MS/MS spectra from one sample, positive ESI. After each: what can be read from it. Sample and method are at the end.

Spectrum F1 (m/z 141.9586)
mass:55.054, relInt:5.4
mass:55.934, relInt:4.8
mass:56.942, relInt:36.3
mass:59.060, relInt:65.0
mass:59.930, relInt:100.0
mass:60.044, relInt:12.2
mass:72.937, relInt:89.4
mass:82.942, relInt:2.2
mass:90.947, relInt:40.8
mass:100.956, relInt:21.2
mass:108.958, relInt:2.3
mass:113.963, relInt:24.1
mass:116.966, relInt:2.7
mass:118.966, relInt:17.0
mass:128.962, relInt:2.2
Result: Likely inorganic or metal-containing ion. Estimated probability 0.80. Retention 6.0 min.

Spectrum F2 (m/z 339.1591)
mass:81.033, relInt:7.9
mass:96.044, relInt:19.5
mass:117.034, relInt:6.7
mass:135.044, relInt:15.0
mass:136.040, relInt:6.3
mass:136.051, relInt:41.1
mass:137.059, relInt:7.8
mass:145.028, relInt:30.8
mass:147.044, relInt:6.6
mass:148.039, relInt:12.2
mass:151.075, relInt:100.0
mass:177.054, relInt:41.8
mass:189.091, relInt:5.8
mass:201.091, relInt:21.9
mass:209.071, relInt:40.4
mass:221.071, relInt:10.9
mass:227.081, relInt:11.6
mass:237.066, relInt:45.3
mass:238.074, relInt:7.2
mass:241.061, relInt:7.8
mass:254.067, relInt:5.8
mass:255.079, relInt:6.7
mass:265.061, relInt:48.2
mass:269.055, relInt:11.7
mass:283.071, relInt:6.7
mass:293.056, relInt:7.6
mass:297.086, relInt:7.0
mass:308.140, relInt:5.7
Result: Tentative composition C21H23O4+. Estimated probability 0.53. Retention 6.0 min.
Annotated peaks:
  81.033 C5H5O+
  117.034 C8H5O+
  135.044 C8H7O2+
  136.051 C8H8O2+•
  137.059 C8H9O2+
  145.028 C9H5O2+
  147.044 C9H7O2+
  151.075 C9H11O2+
  177.054 C10H9O3+
  189.091 C12H13O2+
  201.091 C13H13O2+
  255.079 C19H11O+

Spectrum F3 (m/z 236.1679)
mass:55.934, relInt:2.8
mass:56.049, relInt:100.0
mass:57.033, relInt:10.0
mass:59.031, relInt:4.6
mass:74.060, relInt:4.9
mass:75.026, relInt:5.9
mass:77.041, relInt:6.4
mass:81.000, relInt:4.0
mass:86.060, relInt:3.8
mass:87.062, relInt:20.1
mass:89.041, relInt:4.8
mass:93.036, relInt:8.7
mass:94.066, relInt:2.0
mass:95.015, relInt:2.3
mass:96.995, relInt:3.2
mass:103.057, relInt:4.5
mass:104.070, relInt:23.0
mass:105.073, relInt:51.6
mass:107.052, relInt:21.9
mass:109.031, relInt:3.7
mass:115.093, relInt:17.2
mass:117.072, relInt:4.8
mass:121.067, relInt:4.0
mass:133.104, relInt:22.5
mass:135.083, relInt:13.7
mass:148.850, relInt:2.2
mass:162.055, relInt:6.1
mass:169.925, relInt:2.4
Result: Tentative formulas, best first: C11H26NO2S+, score 0.69. The first would be C11H25NO2S as [M+H]+. Under C11H26NO2S+: fragment formulas: 135.083 C6H15OS+, 133.104 C7H17S+, 121.067 C5H13OS+, 117.072 C6H13S+, 107.052 C4H11OS+, 105.073 C5H13S+, 104.070 C4H10NO2+, 103.057 C5H11S+, 93.036 C3H9OS+, 89.041 C4H9S+, 77.041 C3H9S+, 75.026 C3H7S+, 74.060 C3H8NO+, 57.033 C3H5O+, 56.049 C3H6N+. Retention 6.0 min.

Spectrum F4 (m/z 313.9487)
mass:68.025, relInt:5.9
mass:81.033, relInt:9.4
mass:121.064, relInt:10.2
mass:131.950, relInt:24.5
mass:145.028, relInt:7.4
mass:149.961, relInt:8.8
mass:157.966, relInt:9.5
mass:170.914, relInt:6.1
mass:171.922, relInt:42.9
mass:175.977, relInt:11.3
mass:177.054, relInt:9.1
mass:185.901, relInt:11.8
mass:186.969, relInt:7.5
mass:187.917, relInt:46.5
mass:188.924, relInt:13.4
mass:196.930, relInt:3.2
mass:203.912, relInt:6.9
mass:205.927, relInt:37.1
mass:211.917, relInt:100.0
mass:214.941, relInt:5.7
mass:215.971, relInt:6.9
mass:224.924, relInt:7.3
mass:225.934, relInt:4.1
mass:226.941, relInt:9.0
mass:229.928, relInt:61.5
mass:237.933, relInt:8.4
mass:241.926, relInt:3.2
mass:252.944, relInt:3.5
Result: Likely inorganic or metal-containing ion. Estimated probability 0.80. Retention 6.0 min.

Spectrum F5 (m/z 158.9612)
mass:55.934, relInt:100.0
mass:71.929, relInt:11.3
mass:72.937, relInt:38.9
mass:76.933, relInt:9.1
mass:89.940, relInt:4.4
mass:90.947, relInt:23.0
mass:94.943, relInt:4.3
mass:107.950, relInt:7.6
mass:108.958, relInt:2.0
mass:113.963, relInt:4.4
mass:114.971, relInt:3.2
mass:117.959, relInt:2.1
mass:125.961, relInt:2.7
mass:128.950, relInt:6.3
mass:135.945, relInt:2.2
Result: Likely inorganic or metal-containing ion. Estimated probability 0.80. Retention 6.0 min.

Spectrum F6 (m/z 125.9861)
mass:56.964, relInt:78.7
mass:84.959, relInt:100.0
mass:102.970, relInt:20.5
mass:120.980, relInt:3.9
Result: Probably not a sample metabolite as such: calcium adduct ion, CaC3H4NO2+. Estimated probability 0.65. Retention 6.0 min.

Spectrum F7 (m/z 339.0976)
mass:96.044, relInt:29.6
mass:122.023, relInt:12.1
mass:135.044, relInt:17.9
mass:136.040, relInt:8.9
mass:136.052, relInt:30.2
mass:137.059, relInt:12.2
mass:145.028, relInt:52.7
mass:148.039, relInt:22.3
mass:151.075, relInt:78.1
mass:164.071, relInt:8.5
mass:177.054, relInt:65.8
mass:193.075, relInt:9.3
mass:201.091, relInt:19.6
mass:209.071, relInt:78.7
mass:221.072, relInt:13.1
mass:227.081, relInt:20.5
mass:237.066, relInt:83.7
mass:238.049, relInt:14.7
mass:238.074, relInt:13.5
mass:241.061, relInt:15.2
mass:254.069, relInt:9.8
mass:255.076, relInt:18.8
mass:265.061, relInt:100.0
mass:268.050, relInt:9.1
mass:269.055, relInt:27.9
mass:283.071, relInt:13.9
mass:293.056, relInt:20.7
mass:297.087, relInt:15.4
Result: Tentative composition C18H15N2O5+. Estimated probability 0.53. Retention 6.0 min.
Annotated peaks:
  96.044 C5H6NO+
  122.023 C6H4NO2+
  135.044 C8H7O2+
  136.052 C8H8O2+•
  137.059 C8H9O2+
  145.028 C9H5O2+
  148.039 C8H6NO2+
  177.054 C10H9O3+
  193.075 C13H9N2+
  209.071 C13H9N2O+
  227.081 C13H11N2O2+
  237.066 C14H9N2O2+
  238.049 C14H8NO3+
  241.061 C13H9N2O3+
  255.076 C14H11N2O3+
  265.061 C15H9N2O3+
  269.055 C14H9N2O4+
  283.071 C15H11N2O4+
  293.056 C16H9N2O4+
  297.087 C16H13N2O4+

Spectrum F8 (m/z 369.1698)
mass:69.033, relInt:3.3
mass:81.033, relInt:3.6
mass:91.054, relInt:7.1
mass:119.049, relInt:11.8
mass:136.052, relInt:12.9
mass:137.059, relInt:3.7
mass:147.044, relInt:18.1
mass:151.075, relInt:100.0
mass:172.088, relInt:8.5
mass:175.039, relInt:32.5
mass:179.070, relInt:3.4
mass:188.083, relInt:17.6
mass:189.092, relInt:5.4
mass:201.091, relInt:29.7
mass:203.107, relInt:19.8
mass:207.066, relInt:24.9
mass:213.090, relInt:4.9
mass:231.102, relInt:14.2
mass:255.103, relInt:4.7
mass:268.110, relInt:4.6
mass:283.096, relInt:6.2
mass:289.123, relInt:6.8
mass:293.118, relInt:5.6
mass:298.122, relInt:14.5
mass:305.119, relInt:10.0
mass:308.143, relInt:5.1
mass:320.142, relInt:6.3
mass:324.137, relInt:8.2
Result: Likely eudesmin, COc1ccc(C2OCC3C(c4ccc(OC)c(OC)c4)OCC23)cc1OC or a close isomer (C22H26O6, [M+H-H2O]+). Estimated probability 0.80. Retention 6.0 min.
Ranked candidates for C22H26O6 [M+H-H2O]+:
  eudesmin, COc1ccc(C2OCC3C(c4ccc(OC)c(OC)c4)OCC23)cc1OC (31%)
  none of these (69%)
Annotated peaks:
  91.054 C7H7+
  119.049 C8H7O+
  136.052 C8H8O2+•
  147.044 C9H7O2+
  151.075 C9H11O2+
  175.039 C10H7O3+
  188.083 C12H12O2+•
  201.091 C13H13O2+
  203.107 C13H15O2+
  207.066 C11H11O4+
  213.090 C14H13O2+
  283.096 C17H15O4+
  293.118 C19H17O3+

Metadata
Organism: Piper nigrum
Method: Orbitrap ID-X, LC-MS/MS
Title: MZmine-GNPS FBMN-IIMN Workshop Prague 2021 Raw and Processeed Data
Keywords: Workshop, Test-Data, Non-targeted LC-MS/MS, Pepper
Accession: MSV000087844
